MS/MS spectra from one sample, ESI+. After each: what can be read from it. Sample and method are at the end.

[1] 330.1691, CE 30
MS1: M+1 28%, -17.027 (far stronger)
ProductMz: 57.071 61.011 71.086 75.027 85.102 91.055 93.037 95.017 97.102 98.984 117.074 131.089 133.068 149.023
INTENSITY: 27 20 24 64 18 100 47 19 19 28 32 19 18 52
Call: [M+NH4]+ of C19H20O4; a weak lead is Benzyl butyl phthalate, CCCCOC(=O)c1ccccc1C(=O)OCc1ccccc1 or something close to it. Some main peaks are unassigned, so the spectrum may be mixed. Eluted at 934 s.

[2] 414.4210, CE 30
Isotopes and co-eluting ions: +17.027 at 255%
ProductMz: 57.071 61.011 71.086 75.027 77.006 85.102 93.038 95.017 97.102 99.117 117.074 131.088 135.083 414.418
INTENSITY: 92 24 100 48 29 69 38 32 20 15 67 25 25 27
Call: Fragments with one fitting formula: 99.117 C7H15+, 97.102 C7H13+, 85.102 C6H13+. Eluted at 927 s.

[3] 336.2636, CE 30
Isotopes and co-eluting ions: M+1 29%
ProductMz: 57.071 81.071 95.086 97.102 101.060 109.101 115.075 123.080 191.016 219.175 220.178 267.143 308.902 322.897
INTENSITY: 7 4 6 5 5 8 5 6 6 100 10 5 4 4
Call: Fragments with one fitting formula: 123.080 C8H11O+, 109.101 C8H13+, 95.086 C7H11+. Eluted at 945 s.

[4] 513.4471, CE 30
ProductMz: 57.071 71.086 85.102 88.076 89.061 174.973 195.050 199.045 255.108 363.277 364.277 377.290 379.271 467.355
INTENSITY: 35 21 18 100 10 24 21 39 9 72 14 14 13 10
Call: Fragments with one fitting formula: 89.061 C4H9O2+, 88.076 C4H10NO+, 85.102 C6H13+, 71.086 C5H11+. Eluted at 928 s.

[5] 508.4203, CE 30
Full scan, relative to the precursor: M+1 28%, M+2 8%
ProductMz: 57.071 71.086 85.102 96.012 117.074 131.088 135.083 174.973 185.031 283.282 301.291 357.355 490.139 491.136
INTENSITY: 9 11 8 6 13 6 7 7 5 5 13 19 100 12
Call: Fragments with one fitting formula: 85.102 C6H13+, 71.086 C5H11+. Eluted at 938 s.

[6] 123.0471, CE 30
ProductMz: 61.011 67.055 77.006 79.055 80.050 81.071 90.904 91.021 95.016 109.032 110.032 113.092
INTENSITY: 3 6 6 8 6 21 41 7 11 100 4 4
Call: Best ion formula, uncertain: C4H11O2S+. This spectrum alone may not be enough to confirm it. Estimated probability 0.83. Eluted at 936 s.
Peak formulas, by exact mass: 77.006 C2H5OS+ (C2H6O lost); 91.021 C3H7OS+ (CH4O lost); 95.016 C2H7O2S+ (C2H4 lost); 109.032 C3H9O2S+ (CH2 lost)
Possible structures for C4H10O2S [M+H]+ (probability): 12% 1-ethylsulfonylethane, CCS(=O)(=O)CC; 88% something else

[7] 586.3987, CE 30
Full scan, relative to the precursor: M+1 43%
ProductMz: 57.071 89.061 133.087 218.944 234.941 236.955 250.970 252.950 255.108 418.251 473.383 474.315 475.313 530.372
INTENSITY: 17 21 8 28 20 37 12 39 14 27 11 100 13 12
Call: Fragments with one fitting formula: 133.087 C6H13O3+, 89.061 C4H9O2+, 57.071 C4H9+. Possible markers: 89.061 (polyethylene glycol unit). Eluted at 924 s.

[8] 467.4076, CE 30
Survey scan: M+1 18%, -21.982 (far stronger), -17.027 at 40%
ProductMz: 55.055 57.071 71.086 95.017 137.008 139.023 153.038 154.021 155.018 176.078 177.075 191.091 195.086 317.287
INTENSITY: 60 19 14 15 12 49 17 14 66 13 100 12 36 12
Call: Fragments with one fitting formula: 71.086 C5H11+. Eluted at 944 s.

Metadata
Source: Homo sapiens
Acquired on: Agilent 6545 QTOF
Preparation in this study: Cells washed with PBS, extracted with ice-cold 80% methanol by freeze-thaw cycles, lyophilized; reversed-phase C18 LC with Agilent 6545 QTOF, m/z 100-1200, DDA MS/MS.
Extract: 80% methanol
Strain: MDA-MB-231
Genotype: control (empty vector)
Material: breast cancer cells
Sample: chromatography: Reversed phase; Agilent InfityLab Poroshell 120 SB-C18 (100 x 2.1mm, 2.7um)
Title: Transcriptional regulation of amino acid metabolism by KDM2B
